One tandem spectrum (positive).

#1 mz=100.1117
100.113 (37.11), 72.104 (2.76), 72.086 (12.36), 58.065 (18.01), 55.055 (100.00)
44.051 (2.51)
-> C6H14N+; most likely C6H13N as [M+H]+. No structure assigned. Confidence 0.77. It comes off at 40.4 min.
Peaks: 55.055 = C4H7+ | 58.065 = C3H8N+ | 100.113 = C6H14N+ precursor
Ranked candidates for C6H13N [M+H]+: Hexamethyleneimine, C1CCCNCC1: 0.13 | 1-ethyl-2-methylcyclopropan-1-amine, CCC1(N)CC1C: 0.08 | 2-ethylbut-3-en-1-amine, C=CC(CC)CN: 0.06 | 2,4-dimethylcyclobutan-1-amine, CC1CC(C)C1N: 0.04 | [CH2-][NH+](C)CC1CC1: 0.04 | not listed: 0.65

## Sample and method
Sample origin: Homo sapiens
MS platform: 6545 Q-TOF LC/MS
Sample: blank or medium control
Study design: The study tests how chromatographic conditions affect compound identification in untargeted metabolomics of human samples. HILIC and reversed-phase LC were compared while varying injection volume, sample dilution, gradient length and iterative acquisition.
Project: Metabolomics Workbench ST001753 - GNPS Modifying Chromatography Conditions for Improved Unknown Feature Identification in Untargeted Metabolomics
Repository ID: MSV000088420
